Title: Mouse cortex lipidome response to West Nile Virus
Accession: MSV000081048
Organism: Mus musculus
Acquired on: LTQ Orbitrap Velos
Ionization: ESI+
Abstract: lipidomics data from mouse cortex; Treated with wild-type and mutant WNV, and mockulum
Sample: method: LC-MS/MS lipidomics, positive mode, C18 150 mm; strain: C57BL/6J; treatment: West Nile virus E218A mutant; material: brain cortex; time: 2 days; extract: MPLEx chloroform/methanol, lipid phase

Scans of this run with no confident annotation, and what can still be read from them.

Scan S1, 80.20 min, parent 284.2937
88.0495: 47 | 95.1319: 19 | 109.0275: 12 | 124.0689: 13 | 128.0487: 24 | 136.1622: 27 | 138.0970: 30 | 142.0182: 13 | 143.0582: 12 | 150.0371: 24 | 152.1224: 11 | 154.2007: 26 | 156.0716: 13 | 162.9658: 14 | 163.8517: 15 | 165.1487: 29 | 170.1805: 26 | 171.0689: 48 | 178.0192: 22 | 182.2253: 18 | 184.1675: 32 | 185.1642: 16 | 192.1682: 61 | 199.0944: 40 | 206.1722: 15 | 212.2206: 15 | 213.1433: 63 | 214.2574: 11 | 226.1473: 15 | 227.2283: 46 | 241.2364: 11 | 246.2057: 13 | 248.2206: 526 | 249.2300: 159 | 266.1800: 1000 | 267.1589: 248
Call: Tentative composition C18H38NO+.

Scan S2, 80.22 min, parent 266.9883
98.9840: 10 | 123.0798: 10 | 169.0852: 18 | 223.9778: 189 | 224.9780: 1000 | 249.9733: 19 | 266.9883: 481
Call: Likely inorganic or metal-containing ion.

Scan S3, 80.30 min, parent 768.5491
163.9599: 12 | 311.1164: 32 | 403.3593: 10 | 428.3974: 12 | 467.3291: 29 | 485.2371: 20 | 491.2103: 16 | 495.4096: 13 | 508.4430: 11 | 585.6743: 11 | 620.5892: 15 | 624.3726: 10 | 627.5223: 1000 | 628.6444: 46 | 670.4902: 49 | 680.4753: 11 | 690.2885: 18 | 706.3461: 18 | 708.3789: 13 | 709.5486: 114 C42H78O6P+ (CHNO2 lost) | 710.2197: 20 | 711.4010: 13 | 712.2095: 17 | 723.5105: 13 | 725.5551: 117 | 732.6080: 25 | 750.8713: 17 | 751.5272: 41 C43H76O8P+ (NH3 lost)
Call: Tentative composition C43H79NO8P+. This scan alone may not settle the call.

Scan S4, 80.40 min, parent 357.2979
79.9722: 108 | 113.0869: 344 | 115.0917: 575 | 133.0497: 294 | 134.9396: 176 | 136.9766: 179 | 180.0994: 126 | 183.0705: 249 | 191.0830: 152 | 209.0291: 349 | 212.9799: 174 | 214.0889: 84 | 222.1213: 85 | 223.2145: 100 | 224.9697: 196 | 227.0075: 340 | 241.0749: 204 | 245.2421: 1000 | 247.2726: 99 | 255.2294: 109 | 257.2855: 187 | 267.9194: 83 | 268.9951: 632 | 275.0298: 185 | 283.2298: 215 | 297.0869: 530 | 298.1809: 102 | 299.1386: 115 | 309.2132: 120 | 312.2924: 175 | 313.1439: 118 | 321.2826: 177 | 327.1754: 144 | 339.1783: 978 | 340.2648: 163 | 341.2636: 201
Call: Tentative composition C21H41O4+. Much of the strong signal is not assigned to this ion.

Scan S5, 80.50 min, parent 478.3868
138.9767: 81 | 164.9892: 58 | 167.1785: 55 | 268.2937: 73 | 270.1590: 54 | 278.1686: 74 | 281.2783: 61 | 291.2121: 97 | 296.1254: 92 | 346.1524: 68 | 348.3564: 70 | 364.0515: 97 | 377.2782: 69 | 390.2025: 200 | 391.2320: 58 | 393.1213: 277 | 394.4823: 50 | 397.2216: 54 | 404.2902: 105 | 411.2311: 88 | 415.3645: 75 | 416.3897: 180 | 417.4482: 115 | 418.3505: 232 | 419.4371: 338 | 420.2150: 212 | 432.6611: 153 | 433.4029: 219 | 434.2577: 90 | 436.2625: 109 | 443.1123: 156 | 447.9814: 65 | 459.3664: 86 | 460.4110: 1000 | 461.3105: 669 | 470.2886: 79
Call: Tentative composition C29H52NO4+. Much of the strong signal is not assigned to this ion.

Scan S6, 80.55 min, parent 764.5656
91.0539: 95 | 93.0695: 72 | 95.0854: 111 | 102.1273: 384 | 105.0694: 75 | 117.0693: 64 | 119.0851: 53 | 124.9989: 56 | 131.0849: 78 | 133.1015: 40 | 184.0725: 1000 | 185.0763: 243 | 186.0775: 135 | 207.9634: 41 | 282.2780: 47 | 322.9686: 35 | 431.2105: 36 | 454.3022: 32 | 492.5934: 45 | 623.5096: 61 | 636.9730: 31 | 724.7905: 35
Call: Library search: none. No formula scored well. Small ions: 131.0849 C10H11+, 119.0851 C9H11+, 117.0693 C9H9+, 105.0694 C8H9+, 102.1273 C6H16N+, 95.0854 C7H11+, 93.0695 C7H9+, 91.0539 C7H7+.

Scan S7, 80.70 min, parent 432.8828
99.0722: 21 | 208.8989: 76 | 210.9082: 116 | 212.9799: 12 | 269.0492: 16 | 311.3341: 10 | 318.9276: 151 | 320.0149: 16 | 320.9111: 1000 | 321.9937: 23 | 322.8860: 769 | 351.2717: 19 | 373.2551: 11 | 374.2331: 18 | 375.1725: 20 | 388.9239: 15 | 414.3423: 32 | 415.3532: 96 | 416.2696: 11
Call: Likely inorganic or metal-containing ion. This scan alone may not settle the call.

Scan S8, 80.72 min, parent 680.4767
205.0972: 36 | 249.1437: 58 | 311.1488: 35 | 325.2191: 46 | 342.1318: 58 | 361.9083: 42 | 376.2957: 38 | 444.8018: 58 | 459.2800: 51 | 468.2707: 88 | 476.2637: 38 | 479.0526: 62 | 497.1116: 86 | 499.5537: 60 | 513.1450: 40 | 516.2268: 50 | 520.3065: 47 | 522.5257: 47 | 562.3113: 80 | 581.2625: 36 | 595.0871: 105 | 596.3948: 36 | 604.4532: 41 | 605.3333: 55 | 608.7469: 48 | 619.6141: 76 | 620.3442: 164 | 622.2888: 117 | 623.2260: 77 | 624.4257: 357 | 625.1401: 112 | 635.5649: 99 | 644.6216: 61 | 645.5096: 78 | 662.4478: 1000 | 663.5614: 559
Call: Tentative composition C42H67NO4P+. This ion alone may not settle the call.

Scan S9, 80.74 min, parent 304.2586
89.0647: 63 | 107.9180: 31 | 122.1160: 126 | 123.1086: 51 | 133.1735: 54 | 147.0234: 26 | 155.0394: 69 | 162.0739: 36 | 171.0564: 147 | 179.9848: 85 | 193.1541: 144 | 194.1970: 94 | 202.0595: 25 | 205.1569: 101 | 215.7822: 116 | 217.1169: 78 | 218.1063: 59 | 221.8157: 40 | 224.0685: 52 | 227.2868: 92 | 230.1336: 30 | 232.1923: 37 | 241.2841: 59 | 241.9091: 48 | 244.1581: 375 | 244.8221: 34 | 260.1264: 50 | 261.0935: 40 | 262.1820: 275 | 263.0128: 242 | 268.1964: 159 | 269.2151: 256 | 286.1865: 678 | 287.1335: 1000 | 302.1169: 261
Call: Composition C18H35NNaO+; not identified further. This ion alone may not settle the call. Much of the strong signal is not assigned to this ion.

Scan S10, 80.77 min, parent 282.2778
95.0854: 106 C7H11+ (C11H25NO lost) | 97.0647: 44 C6H9O+ (C12H27N lost) | 97.1011: 159 C7H13+ (C11H23NO lost) | 100.0756: 73 C5H10NO+ (C13H26 lost) | 107.0855: 37 C8H11+ (C10H25NO lost) | 109.1011: 93 C8H13+ (C10H23NO lost) | 111.0803: 61 C7H11O+ (C11H25N lost) | 111.1167: 120 C8H15+ (C10H21NO lost) | 114.0912: 131 C6H12NO+ (C12H24 lost) | 121.1010: 96 C9H13+ (C9H23NO lost) | 123.1167: 54 C9H15+ (C9H21NO lost) | 125.0959: 54 C8H13O+ (C10H23N lost) | 125.1323: 30 C9H17+ (C9H19NO lost) | 128.1068: 98 C7H14NO+ (C11H22 lost) | 135.1166: 126 C10H15+ (C8H21NO lost) | 137.1323: 34 C10H17+ (C8H19NO lost) | 139.1114: 52 C9H15O+ (C9H21N lost) | 142.1223: 67 C8H16NO+ (C10H20 lost) | 149.1322: 123 C11H17+ (C7H19NO lost) | 151.1479: 34 C11H19+ (C7H17NO lost) | 153.1272: 38 C10H17O+ (C8H19N lost) | 156.1380: 55 C9H18NO+ (C9H18 lost) | 163.1478: 79 | 165.1635: 34 C12H21+ (C6H15NO lost) | 167.1428: 31 C11H19O+ (C7H17N lost) | 170.1537: 43 C10H20NO+ (C8H16 lost) | 177.1635: 58 | 181.1581: 23 C12H21O+ (C6H15N lost) | 184.1691: 39 C11H22NO+ (C7H14 lost) | 191.1790: 43 | 198.1850: 35 C12H24NO+ (C6H12 lost) | 212.2005: 34 C13H26NO+ (C5H10 lost) | 226.2161: 31 C14H28NO+ (C4H8 lost) | 247.2415: 379 C18H31+ (H2O + NH3 lost) | 265.2521: 331 C18H33O+ (NH3 lost) | 282.2787: 1000 precursor
Call: A weak lead: FA 18:1 amide, C18H35NO, [M+H]+.

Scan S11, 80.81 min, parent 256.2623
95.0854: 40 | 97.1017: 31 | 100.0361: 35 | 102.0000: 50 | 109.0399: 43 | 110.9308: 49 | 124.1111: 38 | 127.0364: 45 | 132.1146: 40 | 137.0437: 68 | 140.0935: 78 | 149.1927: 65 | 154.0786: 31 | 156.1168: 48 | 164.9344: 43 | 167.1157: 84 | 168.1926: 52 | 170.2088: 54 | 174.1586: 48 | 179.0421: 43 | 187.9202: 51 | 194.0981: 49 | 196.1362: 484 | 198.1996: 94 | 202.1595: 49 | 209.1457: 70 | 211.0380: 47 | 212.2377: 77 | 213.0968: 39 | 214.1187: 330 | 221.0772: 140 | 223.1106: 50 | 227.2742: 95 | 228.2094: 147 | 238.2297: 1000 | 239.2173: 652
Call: Tentative composition C16H34NO+.

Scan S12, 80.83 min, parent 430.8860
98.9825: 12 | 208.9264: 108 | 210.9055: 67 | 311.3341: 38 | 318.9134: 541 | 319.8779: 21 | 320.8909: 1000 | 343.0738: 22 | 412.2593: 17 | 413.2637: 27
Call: [M+H]+ of C9H15Cl6O4P; best candidate, uncertain: Tris(1,3-dichloro-2-propyl) phosphate, O=P(OC(CCl)CCl)(OC(CCl)CCl)OC(CCl)CCl. The selected precursor is its M+2 isotope peak.

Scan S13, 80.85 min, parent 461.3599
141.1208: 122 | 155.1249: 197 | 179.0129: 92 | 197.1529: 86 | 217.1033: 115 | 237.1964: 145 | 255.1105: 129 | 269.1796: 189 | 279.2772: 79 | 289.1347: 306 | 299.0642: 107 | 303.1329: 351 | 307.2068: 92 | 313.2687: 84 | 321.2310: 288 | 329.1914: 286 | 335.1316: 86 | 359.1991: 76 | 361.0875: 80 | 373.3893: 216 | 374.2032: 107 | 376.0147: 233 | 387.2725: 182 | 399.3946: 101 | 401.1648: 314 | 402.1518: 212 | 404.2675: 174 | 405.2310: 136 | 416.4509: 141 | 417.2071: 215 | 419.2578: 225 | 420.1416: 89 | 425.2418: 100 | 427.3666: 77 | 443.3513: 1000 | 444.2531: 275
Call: Tentative composition C29H49O4+. Much of the strong signal is not assigned to this ion.

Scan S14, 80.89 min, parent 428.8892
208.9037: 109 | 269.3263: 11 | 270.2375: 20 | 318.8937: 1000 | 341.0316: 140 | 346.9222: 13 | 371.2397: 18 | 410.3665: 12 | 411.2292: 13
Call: Composition C9H16Cl6O4P+; not identified further. This scan alone may not settle the call.

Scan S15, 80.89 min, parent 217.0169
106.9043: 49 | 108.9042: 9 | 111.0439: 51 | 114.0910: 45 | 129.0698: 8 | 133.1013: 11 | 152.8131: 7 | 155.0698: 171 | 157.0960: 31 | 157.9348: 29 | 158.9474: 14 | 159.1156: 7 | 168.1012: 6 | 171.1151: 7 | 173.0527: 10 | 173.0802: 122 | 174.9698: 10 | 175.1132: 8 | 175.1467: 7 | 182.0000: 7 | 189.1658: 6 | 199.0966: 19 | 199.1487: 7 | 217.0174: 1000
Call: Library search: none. No formula scored well. Small ions: 111.0439 C6H7O2+.
